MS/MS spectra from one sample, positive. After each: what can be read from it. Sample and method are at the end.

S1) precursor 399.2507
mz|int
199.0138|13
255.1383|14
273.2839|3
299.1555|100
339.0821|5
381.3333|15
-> Ion formula probably C18H40O7P+. Some main peaks are unassigned, so the spectrum may be mixed. Eluted at 89.7 min.

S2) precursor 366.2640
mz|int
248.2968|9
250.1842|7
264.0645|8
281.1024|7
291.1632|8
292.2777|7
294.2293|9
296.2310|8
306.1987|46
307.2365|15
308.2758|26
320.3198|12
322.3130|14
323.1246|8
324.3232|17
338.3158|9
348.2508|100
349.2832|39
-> Ion formula probably C21H36NO4+. Some main peaks are unassigned, so the spectrum may be mixed. Eluted at 88.2 min.

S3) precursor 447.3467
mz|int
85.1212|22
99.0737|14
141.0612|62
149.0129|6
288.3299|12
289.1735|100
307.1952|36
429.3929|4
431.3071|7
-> Ion formula probably C28H47O4+. Some main peaks are unassigned, so the spectrum may be mixed. Eluted at 86.8 min.

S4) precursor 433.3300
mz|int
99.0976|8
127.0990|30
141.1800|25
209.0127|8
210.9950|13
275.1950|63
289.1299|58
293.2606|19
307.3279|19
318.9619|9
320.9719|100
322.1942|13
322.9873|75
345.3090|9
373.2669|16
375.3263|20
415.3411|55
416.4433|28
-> Ion formula probably C27H45O4+. Some main peaks are unassigned, so the spectrum may be mixed. Eluted at 84.2 min.

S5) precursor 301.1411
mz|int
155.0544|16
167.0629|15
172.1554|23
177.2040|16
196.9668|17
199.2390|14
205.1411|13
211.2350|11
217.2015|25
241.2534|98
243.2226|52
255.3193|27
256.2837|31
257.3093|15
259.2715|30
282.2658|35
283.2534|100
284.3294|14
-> No confident match or formula. Eluted at 85.1 min.

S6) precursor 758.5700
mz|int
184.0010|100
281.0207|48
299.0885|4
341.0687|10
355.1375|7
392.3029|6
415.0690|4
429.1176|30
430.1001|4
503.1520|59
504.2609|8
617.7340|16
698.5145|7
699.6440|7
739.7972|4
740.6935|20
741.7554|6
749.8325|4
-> Ion formula probably C42H81NO8P+. Eluted at 87.1 min.

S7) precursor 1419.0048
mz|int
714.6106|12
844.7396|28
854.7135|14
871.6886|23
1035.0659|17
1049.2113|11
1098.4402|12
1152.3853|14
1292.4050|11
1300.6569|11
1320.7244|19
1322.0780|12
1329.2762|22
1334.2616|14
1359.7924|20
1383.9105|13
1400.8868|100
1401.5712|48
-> Ion formula probably C77H146NO17P2+. Some main peaks are unassigned, so the spectrum may be mixed. Eluted at 83.2 min.

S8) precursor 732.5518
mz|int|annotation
184.0528|100|
185.0447|4|
364.3118|4|
547.5131|6|
591.5477|15|C35H76O4P+ (loss of C5H3NO4)
592.7825|3|
672.7596|9|
673.8997|3|
674.7458|3|
696.5983|3|
714.1509|13|
714.9178|28|
715.7111|39|
716.5302|3|
-> Ion formula probably C40H79NO8P+. Eluted at 83.8 min.

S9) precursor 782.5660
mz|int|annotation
95.0855|8|C7H11+
97.1012|4|C7H13+
109.1012|5|C8H13+
135.1163|3|
146.9816|100|C2H5NaO4P+
184.0731|16|
265.2517|4|
467.2547|3|
577.5185|29|
599.4985|17|
-> Likely the lipid PC 34:1 (C42H82NO8P, [M+Na]+). Eluted at 86.5 min.

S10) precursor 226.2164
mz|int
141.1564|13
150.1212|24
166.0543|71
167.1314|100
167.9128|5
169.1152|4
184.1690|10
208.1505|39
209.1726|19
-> Ion formula probably C14H28NO+. A better scan would help confirm this. Some main peaks are unassigned, so the spectrum may be mixed. Eluted at 87.8 min.

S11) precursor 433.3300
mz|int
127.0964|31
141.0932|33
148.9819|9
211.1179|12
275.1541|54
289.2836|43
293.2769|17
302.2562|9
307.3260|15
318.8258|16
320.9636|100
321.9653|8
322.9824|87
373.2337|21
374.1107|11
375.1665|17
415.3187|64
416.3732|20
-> Ion formula probably C27H45O4+. Some main peaks are unassigned, so the spectrum may be mixed. Eluted at 89.8 min.

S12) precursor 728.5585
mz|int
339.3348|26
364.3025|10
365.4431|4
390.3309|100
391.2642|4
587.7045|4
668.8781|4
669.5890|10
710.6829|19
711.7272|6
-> Composition C41H79NO7P+; not identified further. A better scan would help confirm this. Eluted at 83.9 min.

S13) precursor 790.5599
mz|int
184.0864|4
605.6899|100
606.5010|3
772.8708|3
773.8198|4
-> Composition C42H81NO10P+; not identified further. A better scan would help confirm this. Some main peaks are unassigned, so the spectrum may be mixed. Eluted at 88.6 min.

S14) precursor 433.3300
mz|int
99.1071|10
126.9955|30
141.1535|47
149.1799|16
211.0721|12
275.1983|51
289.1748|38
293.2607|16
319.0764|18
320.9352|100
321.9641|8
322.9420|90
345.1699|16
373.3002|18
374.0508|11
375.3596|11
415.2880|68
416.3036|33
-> Mass differences fit NH3 to 416.3036. Eluted at 88.7 min.

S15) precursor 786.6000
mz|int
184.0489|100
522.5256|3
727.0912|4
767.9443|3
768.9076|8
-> Ion formula probably C44H85NO8P+. A better scan would help confirm this. Eluted at 86.9 min.

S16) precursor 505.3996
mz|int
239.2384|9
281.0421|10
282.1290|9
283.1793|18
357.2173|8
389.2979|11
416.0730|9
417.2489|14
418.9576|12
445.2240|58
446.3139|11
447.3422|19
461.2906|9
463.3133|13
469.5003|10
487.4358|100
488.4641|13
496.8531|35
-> Ion formula probably C30H53N2O4+. A better scan would help confirm this. Some main peaks are unassigned, so the spectrum may be mixed. Eluted at 86.2 min.

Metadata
Organism or sample type: Homo sapiens
Acquired on: LTQ Orbitrap Velos
Time: 12 h
Treatment: icMERS-CoV infection
Extract: MPLEx chloroform/methanol, lipid phase
Method: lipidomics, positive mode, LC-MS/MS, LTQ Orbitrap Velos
Material: primary human airway epithelial cells
Title: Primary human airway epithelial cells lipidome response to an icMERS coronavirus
